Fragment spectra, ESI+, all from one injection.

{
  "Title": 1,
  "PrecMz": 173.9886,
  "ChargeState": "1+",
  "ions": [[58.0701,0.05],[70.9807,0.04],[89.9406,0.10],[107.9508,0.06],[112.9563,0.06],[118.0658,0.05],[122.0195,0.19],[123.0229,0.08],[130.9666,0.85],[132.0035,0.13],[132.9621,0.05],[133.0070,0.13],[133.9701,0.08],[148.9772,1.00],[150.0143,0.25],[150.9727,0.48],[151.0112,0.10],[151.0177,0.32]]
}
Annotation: Reads as inorganic or metal-containing ion. Estimated probability 0.80. It comes off at 6.7 min.

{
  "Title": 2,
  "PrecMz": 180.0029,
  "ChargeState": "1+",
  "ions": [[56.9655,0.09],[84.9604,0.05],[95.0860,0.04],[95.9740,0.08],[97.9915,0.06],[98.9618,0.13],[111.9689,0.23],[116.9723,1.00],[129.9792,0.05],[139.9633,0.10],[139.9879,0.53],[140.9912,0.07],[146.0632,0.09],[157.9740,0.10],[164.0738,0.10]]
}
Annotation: Reads as inorganic or metal-containing ion. Estimated probability 0.65. It comes off at 7.6 min.

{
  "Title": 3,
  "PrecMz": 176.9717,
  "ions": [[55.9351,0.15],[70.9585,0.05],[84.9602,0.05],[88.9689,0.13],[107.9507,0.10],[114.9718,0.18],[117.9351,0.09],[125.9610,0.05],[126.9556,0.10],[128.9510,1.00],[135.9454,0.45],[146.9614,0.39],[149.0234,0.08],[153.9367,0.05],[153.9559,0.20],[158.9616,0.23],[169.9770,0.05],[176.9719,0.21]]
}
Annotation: Reads as inorganic or metal-containing ion. Estimated probability 0.80. It comes off at 8.1 min.

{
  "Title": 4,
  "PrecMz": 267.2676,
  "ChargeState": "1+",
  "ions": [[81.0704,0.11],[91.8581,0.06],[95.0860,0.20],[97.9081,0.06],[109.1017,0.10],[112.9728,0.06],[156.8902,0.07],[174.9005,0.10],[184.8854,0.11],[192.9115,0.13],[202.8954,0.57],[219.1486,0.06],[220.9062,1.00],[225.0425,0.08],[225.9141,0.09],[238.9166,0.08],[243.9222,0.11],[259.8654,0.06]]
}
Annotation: Tentative composition C18H35O+. The call may need more than this one scan. Much of the strong signal is not assigned to this ion. It comes off at 8.3 min.

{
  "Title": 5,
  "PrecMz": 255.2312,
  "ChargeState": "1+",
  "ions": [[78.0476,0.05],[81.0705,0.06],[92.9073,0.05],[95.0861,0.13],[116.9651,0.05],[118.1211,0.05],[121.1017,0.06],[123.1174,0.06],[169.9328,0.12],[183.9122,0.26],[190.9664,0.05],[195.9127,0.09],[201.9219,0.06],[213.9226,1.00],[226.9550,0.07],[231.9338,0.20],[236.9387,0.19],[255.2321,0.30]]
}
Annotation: By mass alone: 123.1174 C9H15+, 95.0861 C7H11+, 81.0705 C6H9+. No confident formula. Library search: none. It comes off at 8.4 min.

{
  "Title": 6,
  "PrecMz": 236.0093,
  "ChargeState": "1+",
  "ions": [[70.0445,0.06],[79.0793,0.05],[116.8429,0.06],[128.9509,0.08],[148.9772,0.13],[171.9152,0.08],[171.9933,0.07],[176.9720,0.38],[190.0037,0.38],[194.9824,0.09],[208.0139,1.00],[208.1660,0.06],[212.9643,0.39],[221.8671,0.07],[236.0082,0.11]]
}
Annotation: Reads as inorganic or metal-containing ion. Estimated probability 0.80. It comes off at 9.6 min.

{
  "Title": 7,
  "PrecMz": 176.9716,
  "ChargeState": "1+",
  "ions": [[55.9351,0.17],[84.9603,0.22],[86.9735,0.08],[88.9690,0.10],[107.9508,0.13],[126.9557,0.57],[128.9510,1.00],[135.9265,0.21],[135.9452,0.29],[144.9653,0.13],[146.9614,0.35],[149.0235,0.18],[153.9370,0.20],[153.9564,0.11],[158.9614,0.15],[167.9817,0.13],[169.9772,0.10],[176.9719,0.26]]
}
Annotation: Reads as inorganic or metal-containing ion. Estimated probability 0.80. It comes off at 10.5 min.

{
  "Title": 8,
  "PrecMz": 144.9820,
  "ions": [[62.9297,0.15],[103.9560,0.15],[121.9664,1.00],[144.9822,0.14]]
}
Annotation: Reads as inorganic or metal-containing ion. Estimated probability 0.80. It comes off at 13.6 min.

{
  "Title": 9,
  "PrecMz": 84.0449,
  "ions": [[56.0502,0.18,"C3H6N+ loss of CO"],[57.0535,0.04],[67.0549,0.01],[84.0450,1.00,"C4H6NO+ precursor"]]
}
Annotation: Likely formula C4H5NO ([M+H]+, ion C4H6NO+). Estimated probability 0.71. It comes off at 14.7 min.

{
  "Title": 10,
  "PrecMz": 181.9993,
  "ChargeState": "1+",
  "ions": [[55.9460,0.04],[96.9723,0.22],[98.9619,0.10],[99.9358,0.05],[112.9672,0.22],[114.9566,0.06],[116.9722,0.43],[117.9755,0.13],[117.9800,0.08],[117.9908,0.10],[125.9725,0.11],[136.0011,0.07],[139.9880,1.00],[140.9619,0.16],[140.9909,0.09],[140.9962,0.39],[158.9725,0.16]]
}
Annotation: Reads as inorganic or metal-containing ion. Estimated probability 0.80. It comes off at 15.2 min.

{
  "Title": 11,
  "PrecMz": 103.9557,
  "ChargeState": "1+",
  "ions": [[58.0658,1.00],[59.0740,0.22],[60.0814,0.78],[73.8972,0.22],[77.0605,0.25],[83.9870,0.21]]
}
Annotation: No confident formula. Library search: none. It comes off at 16.4 min.

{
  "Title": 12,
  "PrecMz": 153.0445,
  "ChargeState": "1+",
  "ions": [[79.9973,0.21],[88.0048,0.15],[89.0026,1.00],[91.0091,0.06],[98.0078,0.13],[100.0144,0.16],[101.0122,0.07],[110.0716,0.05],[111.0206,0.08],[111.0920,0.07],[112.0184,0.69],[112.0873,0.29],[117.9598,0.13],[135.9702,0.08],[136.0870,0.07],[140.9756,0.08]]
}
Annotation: No confident formula. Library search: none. It comes off at 16.5 min.

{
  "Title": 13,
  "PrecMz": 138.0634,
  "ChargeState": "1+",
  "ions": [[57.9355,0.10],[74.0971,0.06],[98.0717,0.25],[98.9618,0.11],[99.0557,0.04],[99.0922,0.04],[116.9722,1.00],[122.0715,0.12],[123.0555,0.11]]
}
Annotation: By mass alone: 98.0717 C4H8N3+. No confident formula. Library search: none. It comes off at 16.9 min.

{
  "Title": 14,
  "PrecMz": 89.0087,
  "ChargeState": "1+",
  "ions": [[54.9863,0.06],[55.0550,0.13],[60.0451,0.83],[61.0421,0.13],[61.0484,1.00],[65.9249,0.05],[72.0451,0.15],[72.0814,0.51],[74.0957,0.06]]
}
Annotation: No confident formula. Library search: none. It comes off at 16.9 min.

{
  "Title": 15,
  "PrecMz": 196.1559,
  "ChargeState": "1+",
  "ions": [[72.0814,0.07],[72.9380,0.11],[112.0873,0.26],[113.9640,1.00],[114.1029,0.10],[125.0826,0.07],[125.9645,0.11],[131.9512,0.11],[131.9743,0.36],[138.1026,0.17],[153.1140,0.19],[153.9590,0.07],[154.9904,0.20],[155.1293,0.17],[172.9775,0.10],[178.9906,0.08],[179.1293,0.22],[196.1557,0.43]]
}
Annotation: Tentative composition C9H18N5+. Much of the strong signal is not assigned to this ion. It comes off at 17.2 min.

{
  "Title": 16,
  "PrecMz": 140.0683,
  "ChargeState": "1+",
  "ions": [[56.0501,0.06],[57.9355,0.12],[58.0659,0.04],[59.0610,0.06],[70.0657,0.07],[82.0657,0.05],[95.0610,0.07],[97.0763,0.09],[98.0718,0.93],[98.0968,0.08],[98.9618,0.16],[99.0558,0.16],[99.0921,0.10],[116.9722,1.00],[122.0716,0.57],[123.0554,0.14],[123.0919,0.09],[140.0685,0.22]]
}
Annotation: By mass alone: 99.0558 C4H7N2O+, 98.0718 C4H8N3+, 95.0610 C5H7N2+, 70.0657 C4H8N+, 56.0501 C3H6N+. No confident formula. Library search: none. It comes off at 17.4 min.

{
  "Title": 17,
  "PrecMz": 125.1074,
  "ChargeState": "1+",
  "ions": [[56.0502,0.04,"C3H6N+ loss of C4H7N"],[70.0658,0.09,"C4H8N+ loss of C3H5N"],[80.0500,0.06,"C5H6N+ loss of C2H7N"],[82.0485,0.04],[82.0658,0.17,"C5H8N+ loss of C2H5N"],[83.0611,0.16,"C4H7N2+ loss of C3H6"],[83.0734,0.03],[84.0449,0.04],[84.0645,0.04],[84.0815,0.17,"C5H10N+ loss of C2H3N"],[96.0812,0.05,"C6H10N+ loss of CH3N"],[97.0765,0.10,"C5H9N2+ loss of C2H4"],[98.0801,0.04],[107.0610,0.04],[108.0642,0.06],[108.0811,0.17,"C7H10N+ loss of NH3"],[110.0842,0.04],[125.1076,1.00,"C7H13N2+ precursor"]]
}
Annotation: Ion formula C7H13N2+; adduct and structure open. This scan alone may not settle the call. Estimated probability 0.96. It comes off at 17.5 min.

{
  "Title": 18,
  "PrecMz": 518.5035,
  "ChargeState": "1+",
  "ions": [[85.8991,0.04],[95.0609,0.45,"C5H7N2+"],[112.0873,0.53,"C5H10N3+"],[160.9987,0.04],[165.9765,0.05],[216.0329,0.05],[216.0448,0.09],[229.1423,0.04],[498.1935,0.04],[518.5046,1.00,"C33H64N3O+ precursor"]]
}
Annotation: Ion formula C33H64N3O+; adduct and structure open. This scan alone may not settle the call. Estimated probability 0.97. It comes off at 17.5 min.

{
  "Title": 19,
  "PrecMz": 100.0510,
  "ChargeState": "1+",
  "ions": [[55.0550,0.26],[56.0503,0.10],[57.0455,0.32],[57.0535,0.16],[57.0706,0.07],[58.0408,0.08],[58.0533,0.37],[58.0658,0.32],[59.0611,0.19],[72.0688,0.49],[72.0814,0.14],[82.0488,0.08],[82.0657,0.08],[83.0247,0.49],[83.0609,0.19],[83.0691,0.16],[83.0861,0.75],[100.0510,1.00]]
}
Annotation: Mass differences fit NH3 to 83.0247, C2H2O to 58.0408, HNCO to 57.0455. By mass alone: 83.0247 C3H3N2O+, 57.0455 C2H5N2+, 56.0503 C3H6N+, 55.0550 C4H7+. No confident formula. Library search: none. It comes off at 17.5 min.

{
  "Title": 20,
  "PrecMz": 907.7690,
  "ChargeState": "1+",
  "ions": [[67.0550,0.02,"C5H7+"],[69.0706,0.03,"C5H9+"],[81.0705,0.03,"C6H9+"],[83.0860,0.02,"C6H11+"],[95.0860,0.03,"C7H11+"],[97.1017,0.02,"C7H13+"],[121.1012,0.02,"C9H13+"],[135.1169,0.02,"C10H15+"],[247.9354,0.01],[253.7884,0.01],[265.2531,0.02,"C18H33O+"],[427.6640,0.02],[524.7057,0.01],[603.5353,0.10],[625.5161,0.15],[651.1835,0.01],[694.4093,0.02],[907.7727,1.00,"C57H104NaO6+ precursor"]]
}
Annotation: Ion formula C57H104NaO6+; adduct and structure open. Estimated probability 0.96. It comes off at 17.6 min.

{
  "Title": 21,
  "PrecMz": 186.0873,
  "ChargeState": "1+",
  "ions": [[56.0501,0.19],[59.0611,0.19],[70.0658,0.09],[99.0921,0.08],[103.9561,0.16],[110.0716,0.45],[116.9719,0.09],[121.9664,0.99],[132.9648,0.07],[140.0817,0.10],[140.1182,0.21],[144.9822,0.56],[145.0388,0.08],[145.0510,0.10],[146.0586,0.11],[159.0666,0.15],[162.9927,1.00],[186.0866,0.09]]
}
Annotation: Tentative composition C7H12N3O3+. Much of the strong signal is not assigned to this ion. It comes off at 17.9 min.

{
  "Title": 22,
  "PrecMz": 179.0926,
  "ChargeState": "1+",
  "ions": [[95.0609,0.14,"C5H7N2+ loss of C3H4N2O"],[97.0764,0.04,"C5H9N2+ loss of C3H2N2O"],[110.0716,0.06,"C5H8N3+ loss of C3H3NO"],[120.0558,0.05,"C6H6N3+ loss of C2H5NO"],[136.0871,0.07,"C7H10N3+ loss of HNCO"],[137.0822,1.00,"C6H9N4+ loss of C2H2O"],[138.0662,0.05,"C6H8N3O+ loss of C2H3N"],[138.1026,0.08],[155.9747,0.07],[161.0822,0.05,"C8H9N4+ loss of H2O"],[162.1026,0.05],[179.0928,0.37,"C8H11N4O+ precursor"]]
}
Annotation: Likely formula C8H10N4O ([M+H]+, ion C8H11N4O+). Estimated probability 0.79. It comes off at 18.1 min.
Structure candidates for C8H10N4O [M+H]+, most likely first: 0.11 CC(=O)Nc1c(C#N)c(C)nn1C (in silico); 0.89 other

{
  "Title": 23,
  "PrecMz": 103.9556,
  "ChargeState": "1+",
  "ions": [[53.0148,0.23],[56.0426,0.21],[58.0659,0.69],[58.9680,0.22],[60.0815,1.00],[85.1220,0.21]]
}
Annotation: No confident formula. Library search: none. It comes off at 18.2 min.

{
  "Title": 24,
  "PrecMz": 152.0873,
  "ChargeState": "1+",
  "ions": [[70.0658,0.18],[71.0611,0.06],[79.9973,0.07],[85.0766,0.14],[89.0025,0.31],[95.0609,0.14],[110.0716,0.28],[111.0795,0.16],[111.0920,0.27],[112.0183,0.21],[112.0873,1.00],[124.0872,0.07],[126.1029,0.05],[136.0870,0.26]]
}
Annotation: No confident formula. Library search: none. It comes off at 18.2 min.

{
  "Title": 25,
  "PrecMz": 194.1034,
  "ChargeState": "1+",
  "ions": [[56.0502,0.24,"C3H6N+"],[59.0611,0.19,"C2H7N2+"],[70.0657,0.20,"C4H8N+"],[83.0610,0.18,"C4H7N2+"],[84.0449,0.18,"C4H6NO+"],[85.0764,0.17,"C4H9N2+"],[110.0717,0.57,"C5H8N3+ loss of C3H4N2O"],[111.0795,0.33],[111.0921,0.55,"C6H11N2+ loss of C2HN3O"],[112.0873,0.57,"C5H10N3+ loss of C3H2N2O"],[124.0872,0.17,"C6H10N3+ loss of C2H2N2O"],[136.0870,0.90,"C7H10N3+ loss of CH2N2O"],[151.0979,1.00,"C7H11N4+ loss of HNCO"],[152.1058,0.27,"C7H12N4+•"],[153.1136,0.90],[166.1214,0.18],[177.1136,0.54],[194.1038,0.37,"C8H12N5O+ precursor"]]
}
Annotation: Tentative composition C8H12N5O+. Estimated probability 0.54. It comes off at 18.4 min.

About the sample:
MS platform: Q Exactive
Method: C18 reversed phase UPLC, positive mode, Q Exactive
Run type: blank
Study: Massive Cotton pos gutcontent faeces
Accession: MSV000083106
